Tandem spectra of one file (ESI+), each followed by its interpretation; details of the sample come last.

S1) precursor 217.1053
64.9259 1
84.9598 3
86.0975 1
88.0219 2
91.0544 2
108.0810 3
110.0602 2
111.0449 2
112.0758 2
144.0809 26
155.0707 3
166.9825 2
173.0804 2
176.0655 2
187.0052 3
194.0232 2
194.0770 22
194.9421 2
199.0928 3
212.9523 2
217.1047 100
Low-mass fragments fit 112.0758 C6H10NO+, 110.0602 C6H8NO+, 108.0810 C7H10N+, 91.0544 C7H7+. RT 2.4 min.

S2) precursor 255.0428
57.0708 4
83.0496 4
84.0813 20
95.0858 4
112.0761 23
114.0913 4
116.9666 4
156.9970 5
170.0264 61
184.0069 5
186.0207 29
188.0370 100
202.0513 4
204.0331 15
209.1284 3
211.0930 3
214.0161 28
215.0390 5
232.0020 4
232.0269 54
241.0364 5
Low-mass fragments fit 112.0761 C6H10NO+. RT 2.4 min.

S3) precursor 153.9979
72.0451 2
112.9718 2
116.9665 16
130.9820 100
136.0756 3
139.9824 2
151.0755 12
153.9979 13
Likely inorganic or metal-containing ion. RT 2.4 min.

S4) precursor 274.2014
57.0707 11 C4H9+
74.0971 100 C4H12N+
101.8663 5
112.0759 6 C6H10NO+
120.0811 10 C8H10N+
123.0796 17
148.0762 7 C9H10NO+
218.0771 26
256.1311 17
Best ion formula, uncertain: C14H28NO4+. RT 2.4 min.

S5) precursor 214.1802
98.0969 100 C6H12N+
154.1590 2
186.0913 4
188.0369 2
214.1802 61 precursor
C12H24NO2+; most likely C12H23NO2 as [M+H]+. No structure assigned. RT 2.4 min.

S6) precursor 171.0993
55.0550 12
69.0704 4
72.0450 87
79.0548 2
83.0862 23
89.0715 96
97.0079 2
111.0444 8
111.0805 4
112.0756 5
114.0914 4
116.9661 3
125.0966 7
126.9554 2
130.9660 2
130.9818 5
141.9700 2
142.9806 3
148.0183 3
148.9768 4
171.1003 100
Low-mass fragments fit 112.0756 C6H10NO+, 111.0444 C6H7O2+. RT 2.4 min.

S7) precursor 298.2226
59.0498 64 C3H7O+
74.0969 23
89.0601 66 C4H9O2+
103.0757 100 C5H11O2+
121.1010 7 C9H13+
133.0860 32 C6H13O3+
147.1015 23 C7H15O3+
175.0613 6
220.1531 19
253.1643 39
258.9585 7
279.0115 6
284.0315 9
Best ion formula, uncertain: C13H32NO6+. RT 2.5 min.

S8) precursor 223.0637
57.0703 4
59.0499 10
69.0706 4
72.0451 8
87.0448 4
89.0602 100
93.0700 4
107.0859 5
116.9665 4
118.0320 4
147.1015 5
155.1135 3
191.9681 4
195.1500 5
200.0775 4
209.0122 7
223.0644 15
Low-mass fragments fit 147.1015 C7H15O3+, 89.0602 C4H9O2+. RT 2.5 min.

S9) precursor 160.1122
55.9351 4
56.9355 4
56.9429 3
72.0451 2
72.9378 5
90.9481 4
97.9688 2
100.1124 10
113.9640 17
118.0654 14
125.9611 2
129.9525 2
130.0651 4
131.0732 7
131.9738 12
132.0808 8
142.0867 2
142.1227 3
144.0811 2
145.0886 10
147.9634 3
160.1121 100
Ion formula C11H14N+; adduct and structure open. RT 2.6 min.

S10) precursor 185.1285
69.0705 21 C5H9+
72.0450 31 C3H6NO+
96.0812 15 C6H10N+ (C3H7NO2 lost)
112.0760 100 C6H10NO+ (C3H7NO lost)
185.1285 11 precursor
C9H17N2O2+; most likely C9H16N2O2 as [M+H]+. No structure assigned. RT 2.6 min.
Possible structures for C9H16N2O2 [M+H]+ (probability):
- N,N-dimethyl-2-oxo-2-piperidin-1-ylacetamide, CN(C)C(=O)C(=O)N1CCCCC1 0.11
- CN(C)C(=O)C1CCCCC(=O)N1 (in silico) 0.03
- none of these 0.86

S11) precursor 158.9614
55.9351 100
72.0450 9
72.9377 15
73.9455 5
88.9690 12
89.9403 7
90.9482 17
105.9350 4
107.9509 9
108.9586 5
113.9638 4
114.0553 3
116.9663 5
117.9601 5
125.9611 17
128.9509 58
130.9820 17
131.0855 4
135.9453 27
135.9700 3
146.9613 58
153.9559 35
Likely inorganic or metal-containing ion. RT 2.6 min.

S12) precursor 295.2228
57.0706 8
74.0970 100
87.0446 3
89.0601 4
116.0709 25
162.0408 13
Formula candidates: C13H31N2O5+ (score 0.28, explains 65%). Low-mass fragments fit 74.0970 C4H12N+. RT 2.6 min.

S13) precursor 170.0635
69.0342 3
100.1126 2
107.0733 9
124.1123 4
128.9509 5
138.0374 7 C7H8NS+ (CH4O lost)
146.9616 5
146.9934 2
152.1070 100
153.0607 77 C8H11NS+•
155.0400 24 C7H9NOS+•
170.0635 23 precursor
Best ion formula, uncertain: C8H12NOS+. RT 2.6 min.

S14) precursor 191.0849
57.0704 2
72.0450 100 C3H6NO+
80.9457 4
84.0813 12 C5H10N+
105.9633 6
108.0447 11 C6H6NO+ (CH9NOS lost)
116.9665 19
118.0324 5 C4H8NOS+ (C3H7NO lost)
131.0854 3
136.0433 6 C4H10NO2S+ (C3H5N lost)
139.9823 32
144.9606 4
145.1014 3
146.0271 91 C5H8NO2S+ (C2H7N lost)
149.0963 3
154.9691 7
160.0422 2
163.0452 2
167.9772 44
191.0871 2 precursor
C7H15N2O2S+; most likely C7H14N2O2S as [M+H]+. No structure assigned. RT 2.6 min.
Possible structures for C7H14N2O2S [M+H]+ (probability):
- CN(C)C(=O)CSC(=O)N(C)C (in silico) 0.14
- none of these 0.86

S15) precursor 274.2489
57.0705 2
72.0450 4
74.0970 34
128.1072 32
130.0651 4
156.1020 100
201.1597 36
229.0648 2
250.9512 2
Low-mass fragments fit 128.1072 C7H14NO+, 74.0970 C4H12N+. RT 2.6 min.

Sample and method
Instrument: Q Exactive HF
Study design: Exo-metabolomics of culture supernatant from iron oxidizing bacteria, compared with medium blanks. Supernatants were solid phase extracted and analysed by untargeted LC-MS/MS.
Preparation in this study: Culture supernatant extracted by solid phase extraction (PPL); untargeted LC-MS/MS on Q Exactive HF.
Material: culture supernatant
Extract: solid phase extraction (PPL)
Project: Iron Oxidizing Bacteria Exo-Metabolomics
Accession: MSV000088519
